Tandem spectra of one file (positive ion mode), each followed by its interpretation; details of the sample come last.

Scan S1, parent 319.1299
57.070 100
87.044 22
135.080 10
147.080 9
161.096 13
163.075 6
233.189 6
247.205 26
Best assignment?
Formula candidates: C14H24O6P+ (score 0.52, explains 72%). The first would be C14H23O6P as [M+H]+. If C14H24O6P+: assigned ions: 163.075 C10H11O2+, 161.096 C11H13O+, 147.080 C10H11O+, 135.080 C9H11O+, 87.044 C4H7O2+, 57.070 C4H9+. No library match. RT = 1059 s

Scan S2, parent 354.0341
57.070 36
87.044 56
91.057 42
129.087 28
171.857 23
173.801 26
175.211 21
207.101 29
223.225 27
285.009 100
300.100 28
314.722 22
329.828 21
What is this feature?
Fragments with one fitting formula: 87.044 C4H7O2+, 57.070 C4H9+. Formula: undetermined. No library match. RT = 1055 s

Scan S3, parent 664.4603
57.070 44 C4H9+
87.044 16 C4H7O2+
89.059 100 C4H9O2+
121.064 17 C8H9O+
133.085 54 C6H13O3+
147.080 10 C10H11O+
165.090 13 C10H13O2+
177.112 9 C8H17O4+
233.189 27 C16H25O+
277.215 27 C18H29O2+
440.205 10
495.264 12
496.267 34
497.270 9
Annotation?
[M+NH4]+ of C34H62O11; best candidate, uncertain: Oxtoxynol-10, CC(C)(C)CC(C)(C)c1ccc(OCCOCCOCCOCCOCCOCCOCCOCCOCCOCCO)cc1. Confidence 0.53. RT = 1056 s.
Possible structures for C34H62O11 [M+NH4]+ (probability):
53% Oxtoxynol-10, CC(C)(C)CC(C)(C)c1ccc(OCCOCCOCCOCCOCCOCCOCCOCCOCCOCCO)cc1
3% CCCCCCCCc1ccccc1OCCOCCOCCOCCOCCOCCOCCOCCOCCOCCO
3% CCCCCC(C)(C)c1ccc(OCCOCCOCCOCCOCCOCCOCCOCCOCCOCCO)cc1
41% not listed

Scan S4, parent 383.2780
57.070 77 C4H9+ (piece *C(C)(C)C)
81.070 4 C6H9+
87.044 6 C4H7O2+
89.059 92
93.070 5 C7H9+
121.064 100 C8H9O+
133.086 35
147.080 12 C10H11O+
165.090 56 C10H13O2+
209.117 7 C12H17O3+
213.053 4
233.189 8 C16H25O+ (piece *CCOc1ccc(C(C)(C)CC(C)(C)C)cc1)
271.154 8 C14H23O5+ (piece *c1ccc(OCCOCCOCCOCCO)cc1)
327.076 17
Identity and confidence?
Likely Triton X-45(n=4), CC(C)(C)CC(C)(C)c1ccc(OCCOCCOCCOCCO)cc1 (C22H38O5, [M+H]+). Likely class: Benzene and substituted derivatives. Confidence 0.75. RT = 1068 s.
Possible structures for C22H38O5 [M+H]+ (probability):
75% Triton X-45(n=4), CC(C)(C)CC(C)(C)c1ccc(OCCOCCOCCOCCO)cc1
25% not listed

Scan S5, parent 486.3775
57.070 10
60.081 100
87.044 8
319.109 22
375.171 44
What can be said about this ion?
Fragments with one fitting formula: 87.044 C4H7O2+, 60.081 C3H10N+, 57.070 C4H9+. Formula: undetermined. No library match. RT = 1054 s

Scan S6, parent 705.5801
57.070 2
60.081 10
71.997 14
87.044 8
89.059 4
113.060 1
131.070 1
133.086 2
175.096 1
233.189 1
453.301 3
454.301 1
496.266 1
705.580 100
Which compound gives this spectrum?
Fragments with one fitting formula: 133.086 C6H13O3+, 131.070 C6H11O3+, 89.059 C4H9O2+, 87.044 C4H7O2+, 60.081 C3H10N+, 57.070 C4H9+. Often a marker: 133.086 (polyethylene glycol unit), 89.059 (polyethylene glycol unit); isomers are possible. Formula: undetermined. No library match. RT = 1058 s

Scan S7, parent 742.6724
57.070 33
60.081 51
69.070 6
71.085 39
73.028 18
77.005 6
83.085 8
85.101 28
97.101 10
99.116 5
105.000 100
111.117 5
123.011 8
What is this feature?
Fragments with one fitting formula: 99.116 C7H15+, 97.101 C7H13+, 85.101 C6H13+, 83.085 C6H11+, 73.028 C3H5O2+, 71.085 C5H11+, 69.070 C5H9+, 60.081 C3H10N+, 57.070 C4H9+. Formula: undetermined. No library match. RT = 1059 s

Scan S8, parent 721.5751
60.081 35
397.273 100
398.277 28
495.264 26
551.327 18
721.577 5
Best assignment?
Tentative composition C42H82NaO5S+. Another ion of the same compound would help confirm this. Some main peaks are unassigned, so the spectrum may be mixed. RT = 1056 s

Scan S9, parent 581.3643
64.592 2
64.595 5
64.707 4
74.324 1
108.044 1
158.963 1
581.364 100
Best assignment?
The ion is C30H54NaO9+. Another ion of the same compound would help confirm this. RT = 1060 s

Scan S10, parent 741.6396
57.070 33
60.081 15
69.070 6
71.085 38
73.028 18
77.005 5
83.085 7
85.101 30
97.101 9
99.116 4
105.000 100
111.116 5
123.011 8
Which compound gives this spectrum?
Fragments with one fitting formula: 111.116 C8H15+, 97.101 C7H13+, 85.101 C6H13+, 83.085 C6H11+, 73.028 C3H5O2+, 71.085 C5H11+, 69.070 C5H9+, 60.081 C3H10N+, 57.070 C4H9+. Formula: undetermined. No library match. RT = 1058 s

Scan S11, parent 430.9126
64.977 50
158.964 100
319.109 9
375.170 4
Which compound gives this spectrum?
Likely inorganic or metal-containing ion. Confidence 0.65. RT = 1064 s

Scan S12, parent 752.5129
57.070 42 C4H9+ (piece *C(C)(C)C)
87.044 23 C4H7O2+
88.112 5
89.059 100 C4H9O2+ (piece *CCOCCO)
121.064 14 C8H9O+
131.070 6 C6H11O3+
133.085 52 C6H13O3+ (piece *CCOCCOCCO)
147.080 12 C10H11O+
149.096 5 C10H13O+
165.091 9 C10H13O2+
177.111 7 C8H17O4+ (piece *CCOCCOCCOCCO)
233.189 29 C16H25O+ (piece *CCOc1ccc(C(C)(C)CC(C)(C)C)cc1)
277.215 29 C18H29O2+ (piece *CCOCCOc1ccc(C(C)(C)CC(C)(C)C)cc1)
What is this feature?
Likely CC(C)(C)CC(C)(C)c1ccc(OCCOCCOCCOCCOCCOCCOCCOCCOCCOCCOCCOCCO)cc1 (C38H70O13, [M+NH4]+). Likely class: Benzene and substituted derivatives. Confidence 0.75. RT = 1058 s.
Possible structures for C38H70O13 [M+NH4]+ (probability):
75% CC(C)(C)CC(C)(C)c1ccc(OCCOCCOCCOCCOCCOCCOCCOCCOCCOCCOCCOCCO)cc1
4% CCCCCCCCc1ccc(OCCOCCOCCOCCOCCOCCOCCOCCOCCOCCOCCOCCO)cc1
21% not listed

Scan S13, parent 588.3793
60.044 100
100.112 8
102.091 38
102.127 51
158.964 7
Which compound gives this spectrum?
Fragments with one fitting formula: 102.127 C6H16N+, 102.091 C5H12NO+, 100.112 C6H14N+, 60.044 C2H6NO+. Formula: undetermined. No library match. RT = 1058 s

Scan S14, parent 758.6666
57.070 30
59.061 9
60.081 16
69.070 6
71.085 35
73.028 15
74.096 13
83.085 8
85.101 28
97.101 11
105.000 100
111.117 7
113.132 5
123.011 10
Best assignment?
Fragments with one fitting formula: 111.117 C8H15+, 97.101 C7H13+, 85.101 C6H13+, 83.085 C6H11+, 74.096 C4H12N+, 73.028 C3H5O2+, 71.085 C5H11+, 69.070 C5H9+, 60.081 C3H10N+, 59.061 C2H7N2+, 57.070 C4H9+. Formula candidates: C45H92NO5S+ (score 0.31, explains 94%). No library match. RT = 1054 s

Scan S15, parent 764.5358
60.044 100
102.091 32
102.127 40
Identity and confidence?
Fragments with one fitting formula: 102.127 C6H16N+, 102.091 C5H12NO+, 60.044 C2H6NO+. Formula: undetermined. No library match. RT = 1051 s

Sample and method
Species: Staphylococcus aureus
Mass spectrometer: Q Exactive Plus
Sample: extract: trypsin digest in MeOH/H2O 1:1; material: purified lipoprotein Lpl1 tryptic digest; strain: SA113
Data set: Staphylococcus aureus lipopeptides
Tags: Staphylococcus aureus, lipopeptides, septic arthritis
